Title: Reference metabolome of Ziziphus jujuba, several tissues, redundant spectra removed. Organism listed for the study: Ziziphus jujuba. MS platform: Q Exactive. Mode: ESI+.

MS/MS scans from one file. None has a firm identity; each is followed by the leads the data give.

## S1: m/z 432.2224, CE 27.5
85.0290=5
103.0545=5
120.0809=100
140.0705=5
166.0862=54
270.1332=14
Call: Tentative formulas, best first: C20H34NO9+ (score 0.83, explains 78%). If right, neutral C20H30O9, [M+NH4]+. By mass alone: 120.0809 C8H10N+, 103.0545 C8H7+.

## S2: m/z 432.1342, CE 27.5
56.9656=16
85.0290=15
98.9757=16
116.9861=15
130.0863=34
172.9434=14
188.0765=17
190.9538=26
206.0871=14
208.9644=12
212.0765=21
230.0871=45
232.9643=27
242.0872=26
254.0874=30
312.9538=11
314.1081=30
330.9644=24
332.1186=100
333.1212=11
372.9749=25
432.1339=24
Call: By mass alone: 130.0863 C6H12NO2+, 85.0290 C4H5O2+.

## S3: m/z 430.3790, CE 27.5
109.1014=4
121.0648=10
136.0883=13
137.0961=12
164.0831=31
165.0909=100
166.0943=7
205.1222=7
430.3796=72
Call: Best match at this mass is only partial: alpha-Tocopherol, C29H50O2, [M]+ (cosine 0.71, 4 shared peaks). By mass alone: 137.0961 C9H13O+, 121.0648 C8H9O+.

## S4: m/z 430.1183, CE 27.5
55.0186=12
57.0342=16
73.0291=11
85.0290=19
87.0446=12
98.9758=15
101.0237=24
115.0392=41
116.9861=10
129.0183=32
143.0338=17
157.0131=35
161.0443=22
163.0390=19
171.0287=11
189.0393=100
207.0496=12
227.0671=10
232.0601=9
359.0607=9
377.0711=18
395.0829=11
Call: Neutral losses: H2O + NH3 to 395.0829. By mass alone: 157.0131 C6H5O5+, 143.0338 C6H7O4+, 129.0183 C5H5O4+, 115.0392 C5H7O3+, 101.0237 C4H5O3+, 87.0446 C4H7O2+, 85.0290 C4H5O2+.

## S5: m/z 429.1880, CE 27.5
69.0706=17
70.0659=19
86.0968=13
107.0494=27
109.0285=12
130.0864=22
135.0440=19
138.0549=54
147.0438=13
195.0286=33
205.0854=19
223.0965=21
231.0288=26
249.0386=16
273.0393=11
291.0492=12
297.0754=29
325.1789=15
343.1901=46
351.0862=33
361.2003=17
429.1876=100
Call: By mass alone: 138.0549 C7H8NO2+, 130.0864 C6H12NO2+, 109.0285 C6H5O2+, 107.0494 C7H7O+, 86.0968 C5H12N+.

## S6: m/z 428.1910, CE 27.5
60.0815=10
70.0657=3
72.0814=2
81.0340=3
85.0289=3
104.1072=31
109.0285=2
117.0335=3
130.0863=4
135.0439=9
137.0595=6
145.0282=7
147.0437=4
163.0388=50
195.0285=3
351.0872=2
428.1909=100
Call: Tentative composition C20H30NO9+. Estimated probability 0.84.

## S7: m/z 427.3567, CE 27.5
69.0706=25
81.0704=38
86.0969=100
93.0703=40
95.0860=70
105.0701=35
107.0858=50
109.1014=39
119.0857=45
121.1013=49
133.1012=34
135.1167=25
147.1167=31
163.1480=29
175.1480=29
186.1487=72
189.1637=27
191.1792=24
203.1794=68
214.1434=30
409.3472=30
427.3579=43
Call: Neutral losses: H2O to 409.3472. By mass alone: 121.1013 C9H13+, 119.0857 C9H11+, 109.1014 C8H13+, 107.0858 C8H11+, 95.0860 C7H11+, 93.0703 C7H9+, 86.0969 C5H12N+, 81.0704 C6H9+.

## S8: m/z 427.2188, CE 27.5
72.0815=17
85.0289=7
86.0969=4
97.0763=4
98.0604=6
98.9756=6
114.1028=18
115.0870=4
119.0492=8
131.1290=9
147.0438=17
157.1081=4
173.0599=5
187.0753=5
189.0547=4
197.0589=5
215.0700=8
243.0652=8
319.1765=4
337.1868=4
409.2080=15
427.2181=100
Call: By mass alone: 157.1081 C6H13N4O+, 131.1290 C5H15N4+, 115.0870 C5H11N2O+, 114.1028 C5H12N3+, 98.0604 C5H8NO+, 97.0763 C5H9N2+, 86.0969 C5H12N+, 85.0289 C4H5O2+.

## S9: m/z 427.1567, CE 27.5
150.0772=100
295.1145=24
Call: [M+H]+ of C16H22N6O8; best candidate, uncertain: CC(O)C(NC(=O)N(C)c1ncnc2c1ncn2C1OC(CO)C(O)C1O)C(=O)O. Likely class: Purine nucleosides. Estimated probability 0.51.
Candidates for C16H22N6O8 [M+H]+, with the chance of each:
  51% CC(O)C(NC(=O)N(C)c1ncnc2c1ncn2C1OC(CO)C(O)C1O)C(=O)O
  49% something else

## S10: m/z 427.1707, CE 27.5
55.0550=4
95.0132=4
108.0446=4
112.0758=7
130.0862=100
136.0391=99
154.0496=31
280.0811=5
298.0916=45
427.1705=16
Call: Tentative formulas, best first: C19H27N2O9+ (score 0.66, explains 86%). If right, neutral C19H26N2O9, [M+H]+. By mass alone: 154.0496 C7H8NO3+, 136.0391 C7H6NO2+, 130.0862 C6H12NO2+, 112.0758 C6H10NO+.

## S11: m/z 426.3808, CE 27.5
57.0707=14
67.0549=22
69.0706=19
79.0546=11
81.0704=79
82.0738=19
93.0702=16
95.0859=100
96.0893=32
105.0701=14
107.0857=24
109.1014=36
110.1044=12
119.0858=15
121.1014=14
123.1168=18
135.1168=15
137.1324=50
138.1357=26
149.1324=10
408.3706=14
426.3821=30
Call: Neutral losses: H2O to 408.3706. By mass alone: 137.1324 C10H17+, 123.1168 C9H15+, 119.0858 C9H11+, 109.1014 C8H13+, 107.0857 C8H11+, 95.0859 C7H11+, 93.0702 C7H9+, 81.0704 C6H9+.

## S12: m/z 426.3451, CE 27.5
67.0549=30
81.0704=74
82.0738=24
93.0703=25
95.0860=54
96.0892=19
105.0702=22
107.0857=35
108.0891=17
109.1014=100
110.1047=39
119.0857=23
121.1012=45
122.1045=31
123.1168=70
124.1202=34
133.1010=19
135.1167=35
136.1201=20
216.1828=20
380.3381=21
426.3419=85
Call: By mass alone: 135.1167 C10H15+, 123.1168 C9H15+, 121.1012 C9H13+, 109.1014 C8H13+, 107.0857 C8H11+, 95.0860 C7H11+, 93.0703 C7H9+, 81.0704 C6H9+.

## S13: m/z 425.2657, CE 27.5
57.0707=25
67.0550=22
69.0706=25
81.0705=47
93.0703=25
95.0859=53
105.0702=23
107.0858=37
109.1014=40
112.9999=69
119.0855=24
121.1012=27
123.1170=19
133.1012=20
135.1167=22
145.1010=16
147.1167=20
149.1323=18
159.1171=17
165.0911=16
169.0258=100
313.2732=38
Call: Tentative composition C20H42O7P+. Estimated probability 0.67.
Candidates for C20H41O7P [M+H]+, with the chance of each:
  47% CCCCCCCCCCCCCCCC(=O)OCC(O)COP(=O)(O)OC
  53% something else

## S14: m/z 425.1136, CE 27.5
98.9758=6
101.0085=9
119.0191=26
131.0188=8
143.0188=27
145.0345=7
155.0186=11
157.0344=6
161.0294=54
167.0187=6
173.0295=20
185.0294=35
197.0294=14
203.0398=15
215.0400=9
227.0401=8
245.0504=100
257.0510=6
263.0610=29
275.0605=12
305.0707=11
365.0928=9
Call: Neutral losses: C6H10O5 to 263.0610, C6H12O6 to 245.0504.

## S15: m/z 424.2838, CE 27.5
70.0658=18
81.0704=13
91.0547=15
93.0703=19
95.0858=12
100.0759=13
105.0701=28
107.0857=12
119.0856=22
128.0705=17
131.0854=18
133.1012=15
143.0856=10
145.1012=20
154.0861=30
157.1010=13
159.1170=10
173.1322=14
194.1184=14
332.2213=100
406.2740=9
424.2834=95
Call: Composition C27H38NO3+; not identified further. Estimated probability 0.99.

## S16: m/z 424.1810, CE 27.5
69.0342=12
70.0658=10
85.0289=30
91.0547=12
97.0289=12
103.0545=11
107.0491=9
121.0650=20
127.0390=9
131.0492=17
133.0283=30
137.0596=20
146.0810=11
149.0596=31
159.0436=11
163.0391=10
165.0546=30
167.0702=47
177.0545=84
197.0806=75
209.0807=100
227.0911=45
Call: Tentatively COc1cc(C(O)C(CO)OC2OC(CO)C(O)C(O)C2O)cc(OC)c1O or a related isomer (C17H26O11, [M+NH4]+). Estimated probability 0.50.

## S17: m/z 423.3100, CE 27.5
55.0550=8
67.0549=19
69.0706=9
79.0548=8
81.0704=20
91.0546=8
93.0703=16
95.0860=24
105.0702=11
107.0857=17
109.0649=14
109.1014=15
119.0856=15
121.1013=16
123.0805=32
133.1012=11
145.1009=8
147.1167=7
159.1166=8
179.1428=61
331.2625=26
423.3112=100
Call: Likely formula C25H42O5 ([M+H]+, ion C25H43O5+). Estimated probability 0.81.
Candidates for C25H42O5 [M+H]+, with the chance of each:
  16% CCCCCc1oc(C=CCCCCCCCCC(=O)OCC(O)CO)c(C)c1C (in silico)
  84% something else

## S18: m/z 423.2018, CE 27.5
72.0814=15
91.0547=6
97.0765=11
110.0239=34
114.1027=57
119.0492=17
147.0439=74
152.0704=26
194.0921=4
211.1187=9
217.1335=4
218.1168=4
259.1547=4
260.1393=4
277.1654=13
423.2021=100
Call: Tentative composition C23H27N4O4+. Estimated probability 0.51.

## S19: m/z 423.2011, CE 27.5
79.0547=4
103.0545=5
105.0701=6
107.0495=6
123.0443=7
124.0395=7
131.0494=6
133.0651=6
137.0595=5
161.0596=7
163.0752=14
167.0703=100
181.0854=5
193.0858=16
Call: [M+H]+ of C22H30O8; best candidate, uncertain: 5,5'-Dimethoxysecoisolariciresinol, COc1cc(CC(CO)C(CO)Cc2cc(OC)c(O)c(OC)c2)cc(OC)c1O. Likely class: Dibenzylbutane lignans. Estimated probability 0.54.
Candidates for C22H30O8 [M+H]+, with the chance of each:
  54% 5,5'-Dimethoxysecoisolariciresinol, COc1cc(CC(CO)C(CO)Cc2cc(OC)c(O)c(OC)c2)cc(OC)c1O
  4% COc1cc(CC(O)C(O)CC(O)CCc2cc(OC)c(O)c(OC)c2)ccc1O
  42% something else

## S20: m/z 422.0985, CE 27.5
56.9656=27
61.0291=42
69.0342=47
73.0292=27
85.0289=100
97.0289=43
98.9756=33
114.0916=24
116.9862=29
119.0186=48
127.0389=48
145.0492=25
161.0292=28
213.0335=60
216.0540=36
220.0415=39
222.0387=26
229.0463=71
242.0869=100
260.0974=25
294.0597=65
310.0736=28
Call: By mass alone: 127.0389 C6H7O3+, 114.0916 C6H12NO+, 97.0289 C5H5O2+, 85.0289 C4H5O2+.

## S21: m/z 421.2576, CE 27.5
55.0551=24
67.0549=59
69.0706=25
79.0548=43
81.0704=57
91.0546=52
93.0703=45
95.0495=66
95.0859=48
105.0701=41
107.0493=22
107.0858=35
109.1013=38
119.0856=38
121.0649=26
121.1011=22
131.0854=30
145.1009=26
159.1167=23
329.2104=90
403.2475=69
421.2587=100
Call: Composition C24H37O6+; not identified further. Estimated probability 0.99.

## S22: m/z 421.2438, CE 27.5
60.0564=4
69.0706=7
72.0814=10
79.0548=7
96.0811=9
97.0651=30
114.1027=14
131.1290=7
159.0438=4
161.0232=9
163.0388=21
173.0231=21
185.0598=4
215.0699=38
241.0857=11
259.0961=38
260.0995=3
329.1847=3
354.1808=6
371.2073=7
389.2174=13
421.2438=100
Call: Tentative formulas, best first: C21H33N4O5+ (score 0.22, explains 75%). By mass alone: 131.1290 C5H15N4+, 114.1027 C5H12N3+, 97.0651 C6H9O+, 96.0811 C6H10N+, 79.0548 C6H7+.
